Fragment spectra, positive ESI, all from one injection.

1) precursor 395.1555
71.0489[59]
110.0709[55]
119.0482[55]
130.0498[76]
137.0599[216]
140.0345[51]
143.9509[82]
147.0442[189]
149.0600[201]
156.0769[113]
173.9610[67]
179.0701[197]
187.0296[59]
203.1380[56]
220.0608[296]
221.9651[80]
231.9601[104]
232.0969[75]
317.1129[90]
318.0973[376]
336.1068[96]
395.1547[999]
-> Mass differences fit C12H20O10 to 71.0489. Fragments with one fitting formula: 140.0345 C6H6NO3+, 137.0599 C8H9O2+, 130.0498 C5H8NO3+, 110.0709 C5H8N3+, 71.0489 C4H7O+. Ranked ion formulas (unconfirmed): C17H23N4O7+, score 0.33. tR 1.7 min.

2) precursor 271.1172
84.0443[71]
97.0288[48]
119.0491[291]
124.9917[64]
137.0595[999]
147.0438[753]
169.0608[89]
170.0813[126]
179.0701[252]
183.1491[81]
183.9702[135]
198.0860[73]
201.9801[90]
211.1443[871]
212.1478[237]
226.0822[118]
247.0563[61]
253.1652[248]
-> Ion formula probably C13H19O6+. A better scan would help confirm this. Estimated probability 0.72. tR 1.8 min.
Peak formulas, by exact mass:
  97.0288: C5H5O2+
  119.0491: C8H7O+
  137.0595: C8H9O2+
  147.0438: C9H7O2+
  179.0701: C10H11O3+ (C3H8O3 lost)
  226.0822: C11H14O5+•

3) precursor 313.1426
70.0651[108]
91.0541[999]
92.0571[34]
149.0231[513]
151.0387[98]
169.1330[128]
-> Fragments with one fitting formula: 91.0541 C7H7+, 70.0651 C4H8N+. tR 1.8 min.

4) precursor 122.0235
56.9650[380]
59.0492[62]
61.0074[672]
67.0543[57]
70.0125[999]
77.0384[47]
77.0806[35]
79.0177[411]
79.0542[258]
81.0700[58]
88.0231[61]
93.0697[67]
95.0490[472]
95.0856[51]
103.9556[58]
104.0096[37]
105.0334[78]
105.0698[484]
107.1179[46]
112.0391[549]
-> Composition C6H4NO2+; not identified further. Much of the strong signal is not assigned to this ion. tR 1.8 min.

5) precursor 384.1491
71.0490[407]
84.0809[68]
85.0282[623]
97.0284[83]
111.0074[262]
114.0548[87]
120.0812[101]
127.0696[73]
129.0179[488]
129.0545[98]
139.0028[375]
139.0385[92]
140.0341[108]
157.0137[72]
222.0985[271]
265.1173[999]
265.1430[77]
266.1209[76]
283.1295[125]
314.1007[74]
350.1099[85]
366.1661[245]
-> Ion C14H26NO11+, likely [M+NH4]+ of C14H22O11; structure open. A better scan would help confirm this. Estimated probability 0.82. tR 1.8 min.
Peak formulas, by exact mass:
  71.0490: C4H7O+
  85.0282: C4H5O2+
  97.0284: C5H5O2+
  111.0074: C5H3O3+
  129.0179: C5H5O4+
  129.0545: C6H9O3+
  139.0385: C7H7O3+
  157.0137: C6H5O5+

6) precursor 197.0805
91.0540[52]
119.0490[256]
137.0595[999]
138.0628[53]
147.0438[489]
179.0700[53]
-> Tentatively 4Hydroxy3MEthoxyPhenylPropionic acid, COc1cc(CCC(=O)O)ccc1O or a related isomer (C10H12O4, [M+H]+). Estimated probability 0.65. tR 1.8 min.
Candidates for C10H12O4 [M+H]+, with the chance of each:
  4Hydroxy3MEthoxyPhenylPropionic acid, COc1cc(CCC(=O)O)ccc1O 0.16
  COc1cc(CC(=O)CO)ccc1O 0.09
  1-(4-hydroxy-3-methoxyphenyl)-2-methoxyethanone, COCC(=O)c1ccc(O)c(OC)c1 0.08
  not listed 0.67
Peak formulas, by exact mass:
  91.0540: C7H7+
  119.0490: C8H7O+ (C2H6O3 lost)
  137.0595: C8H9O2+ (C2H4O2 lost)
  147.0438: C9H7O2+ (CH6O2 lost)
  179.0700: C10H11O3+ (H2O lost)

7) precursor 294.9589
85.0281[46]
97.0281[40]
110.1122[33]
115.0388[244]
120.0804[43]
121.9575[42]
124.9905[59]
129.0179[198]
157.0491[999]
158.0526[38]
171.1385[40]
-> Ranked ion formulas (unconfirmed): C10H9Cl2O4S+, score 0.12. tR 1.8 min.

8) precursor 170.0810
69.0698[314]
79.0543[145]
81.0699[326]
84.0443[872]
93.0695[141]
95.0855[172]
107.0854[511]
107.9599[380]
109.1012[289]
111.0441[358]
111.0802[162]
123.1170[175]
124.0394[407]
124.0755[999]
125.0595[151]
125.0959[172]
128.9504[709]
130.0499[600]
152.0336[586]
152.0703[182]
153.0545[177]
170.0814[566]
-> Ion C8H12NO3+, likely [M+H]+ of C8H11NO3; structure open. Estimated probability 0.80. tR 1.8 min.
Peak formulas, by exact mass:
  69.0698: C5H9+
  79.0543: C6H7+ (C2H5NO3 lost)
  81.0699: C6H9+ (C2H3NO3 lost)
  84.0443: C4H6NO+ (C4H6O2 lost)
  93.0695: C7H9+ (CH3NO3 lost)
  95.0855: C7H11+ (CHNO3 lost)
  111.0441: C6H7O2+ (C2H5NO lost)
  111.0802: C7H11O+ (CHNO2 lost)
  124.0394: C6H6NO2+ (C2H6O lost)
  124.0755: C7H10NO+ (CH2O2 lost)
  125.0595: C7H9O2+ (CH3NO lost)
  130.0499: C5H8NO3+ (C3H4 lost)
  152.0703: C8H10NO2+ (H2O lost)
  153.0545: C8H9O3+ (NH3 lost)
  170.0814: C8H12NO3+ (precursor)

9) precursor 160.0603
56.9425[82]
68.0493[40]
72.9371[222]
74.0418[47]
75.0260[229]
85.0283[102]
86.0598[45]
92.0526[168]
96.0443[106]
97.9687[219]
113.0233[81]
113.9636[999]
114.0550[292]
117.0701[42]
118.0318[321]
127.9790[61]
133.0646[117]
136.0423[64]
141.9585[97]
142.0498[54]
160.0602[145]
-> Ion C6H10NO4+, likely [M+H]+ of C6H9NO4; structure open. Much of the strong signal is not assigned to this ion. tR 1.9 min.

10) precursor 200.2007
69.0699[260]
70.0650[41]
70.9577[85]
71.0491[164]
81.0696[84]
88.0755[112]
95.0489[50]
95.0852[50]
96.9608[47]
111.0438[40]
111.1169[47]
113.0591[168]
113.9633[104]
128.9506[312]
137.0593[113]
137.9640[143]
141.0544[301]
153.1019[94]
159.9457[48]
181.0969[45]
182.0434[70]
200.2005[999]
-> Ion C12H26NO+, likely [M+H]+ of C12H25NO; structure open. tR 1.9 min.

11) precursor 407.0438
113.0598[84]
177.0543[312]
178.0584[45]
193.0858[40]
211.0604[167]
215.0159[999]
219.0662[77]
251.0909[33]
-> Ion formula probably C12H16NaO14+. Another ion of the same compound would help confirm this. Estimated probability 0.53. tR 1.9 min.
Peak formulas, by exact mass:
  113.0598: C6H9O2+
  177.0543: C10H9O3+
  211.0604: C10H11O5+
  215.0159: C6H8NaO7+

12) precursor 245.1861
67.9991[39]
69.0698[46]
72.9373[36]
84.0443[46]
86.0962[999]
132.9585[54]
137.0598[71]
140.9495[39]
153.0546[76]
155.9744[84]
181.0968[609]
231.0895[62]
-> Ion formula probably C12H25N2O3+. Class: Carboxylic acids and derivatives. Estimated probability 0.64. tR 1.9 min.
Candidates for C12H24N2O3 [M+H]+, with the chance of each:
  H-Leu-Ile-OH, CCC(C)C(NC(=O)C(N)CC(C)C)C(=O)O 0.12
  H-Ile-Leu-OH, CCC(C)C(N)C(=O)NC(CC(C)C)C(=O)O 0.04
  Leucylleucine, CC(C)CC(N)C(=O)NC(CC(C)C)C(=O)O 0.04
  not listed 0.80
Peak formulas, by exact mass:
  69.0698: C5H9+
  84.0443: C4H6NO+
  86.0962: C5H12N+

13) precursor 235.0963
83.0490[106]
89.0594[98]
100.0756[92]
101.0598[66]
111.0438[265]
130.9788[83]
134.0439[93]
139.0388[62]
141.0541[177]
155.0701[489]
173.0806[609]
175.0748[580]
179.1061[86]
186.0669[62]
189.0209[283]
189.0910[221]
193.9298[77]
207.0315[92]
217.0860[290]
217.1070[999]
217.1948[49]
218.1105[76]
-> Ion C13H15O4+, likely [M+H]+ of C13H14O4; structure open. Estimated probability 0.80. tR 1.9 min.
Peak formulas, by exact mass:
  83.0490: C5H7O+
  89.0594: C4H9O2+
  101.0598: C5H9O2+
  111.0438: C6H7O2+
  139.0388: C7H7O3+ (C6H8O lost)
  141.0541: C7H9O3+ (C6H6O lost)
  155.0701: C8H11O3+ (C5H4O lost)
  175.0748: C11H11O2+ (C2H4O2 lost)
  179.1061: C11H15O2+ (C2O2 lost)
  189.0910: C12H13O2+ (CH2O2 lost)
  217.0860: C13H13O3+ (H2O lost)

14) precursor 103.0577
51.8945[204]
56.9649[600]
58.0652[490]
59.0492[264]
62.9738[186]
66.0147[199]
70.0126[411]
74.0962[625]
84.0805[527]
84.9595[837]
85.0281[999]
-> No confident match or formula. tR 2.0 min.

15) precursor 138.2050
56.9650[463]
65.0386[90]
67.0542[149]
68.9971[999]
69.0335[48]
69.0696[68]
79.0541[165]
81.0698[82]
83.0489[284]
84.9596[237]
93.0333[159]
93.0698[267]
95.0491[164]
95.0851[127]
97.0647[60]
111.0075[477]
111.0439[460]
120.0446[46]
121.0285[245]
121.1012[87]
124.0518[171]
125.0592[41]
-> No confident match or formula. tR 2.0 min.

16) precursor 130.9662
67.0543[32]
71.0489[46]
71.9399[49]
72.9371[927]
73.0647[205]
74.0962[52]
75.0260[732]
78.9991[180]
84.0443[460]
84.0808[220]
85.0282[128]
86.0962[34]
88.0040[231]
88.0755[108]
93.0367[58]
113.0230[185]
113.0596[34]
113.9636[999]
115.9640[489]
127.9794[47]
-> Probably not a sample metabolite as such: iron adduct ion, FeC2H5NO2+. Estimated probability 0.97. tR 2.0 min.

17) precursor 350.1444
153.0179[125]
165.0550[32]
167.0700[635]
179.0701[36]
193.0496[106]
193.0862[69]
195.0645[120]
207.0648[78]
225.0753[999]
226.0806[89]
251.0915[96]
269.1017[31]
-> Ion formula probably C14H24NO9+. Estimated probability 0.61. tR 2.1 min.
Peak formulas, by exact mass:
  153.0179: C7H5O4+
  167.0700: C9H11O3+
  193.0862: C11H13O3+
  207.0648: C11H11O4+
  225.0753: C11H13O5+
  251.0915: C13H15O5+ (CH9NO4 lost)

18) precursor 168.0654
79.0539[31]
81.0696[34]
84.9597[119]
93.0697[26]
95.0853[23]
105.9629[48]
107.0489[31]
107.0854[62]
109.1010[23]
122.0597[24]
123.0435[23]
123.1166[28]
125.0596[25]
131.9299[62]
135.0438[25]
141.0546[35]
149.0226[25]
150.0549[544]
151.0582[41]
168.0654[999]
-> Ion C8H10NO3+, likely [M+H]+ of C8H9NO3; structure open. Estimated probability 0.82. tR 2.1 min.
Peak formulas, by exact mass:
  79.0539: C6H7+ (C2H3NO3 lost)
  81.0696: C6H9+ (C2HNO3 lost)
  93.0697: C7H9+ (CHNO3 lost)
  107.0489: C7H7O+ (CH3NO2 lost)
  122.0597: C7H8NO+ (CH2O2 lost)
  123.0435: C7H7O2+ (CH3NO lost)
  125.0596: C7H9O2+ (HNCO lost)
  141.0546: C7H9O3+ (HCN lost)
  150.0549: C8H8NO2+ (H2O lost)
  168.0654: C8H10NO3+ (precursor)

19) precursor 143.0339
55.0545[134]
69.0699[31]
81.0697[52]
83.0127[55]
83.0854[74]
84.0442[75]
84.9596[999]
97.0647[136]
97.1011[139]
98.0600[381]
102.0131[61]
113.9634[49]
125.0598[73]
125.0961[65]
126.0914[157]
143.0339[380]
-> Ion C6H7O4+, likely [M+H]+ of C6H6O4; structure open. Much of the strong signal is not assigned to this ion. tR 2.1 min.

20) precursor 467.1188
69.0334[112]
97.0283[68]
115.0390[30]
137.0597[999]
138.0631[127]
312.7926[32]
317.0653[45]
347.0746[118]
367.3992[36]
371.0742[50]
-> Fragments with one fitting formula: 97.0283 C5H5O2+, 69.0334 C4H5O+. Ranked ion formulas (unconfirmed): C22H19N4O8+, score 0.20. tR 2.1 min.

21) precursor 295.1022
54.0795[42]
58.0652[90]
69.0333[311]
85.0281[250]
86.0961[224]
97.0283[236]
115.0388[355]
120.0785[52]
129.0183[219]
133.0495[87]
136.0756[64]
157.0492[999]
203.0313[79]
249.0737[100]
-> Mass differences fit C6H12O6 to 115.0388. Fragments with one fitting formula: 136.0756 C8H10NO+, 133.0495 C5H9O4+, 129.0183 C5H5O4+, 115.0388 C5H7O3+, 97.0283 C5H5O2+, 86.0961 C5H12N+, 85.0281 C4H5O2+, 69.0333 C4H5O+, 58.0652 C3H8N+. Ranked ion formulas (unconfirmed): C12H15N4O5+, score 0.11. tR 2.1 min.

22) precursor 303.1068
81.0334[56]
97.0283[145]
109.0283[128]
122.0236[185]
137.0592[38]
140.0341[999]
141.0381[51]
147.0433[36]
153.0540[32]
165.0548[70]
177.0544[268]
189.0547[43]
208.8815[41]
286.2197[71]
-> Composition C13H19O8+; not identified further. Another ion of the same compound would help confirm this. Much of the strong signal is not assigned to this ion. tR 2.1 min.

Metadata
Organisms in the study include: Aspergillaceae sp., Meruliaceae sp.
Instrument: Q Exactive Plus
Material: unwetted wood shavings
Extract: 50/50 methanol/water
Study: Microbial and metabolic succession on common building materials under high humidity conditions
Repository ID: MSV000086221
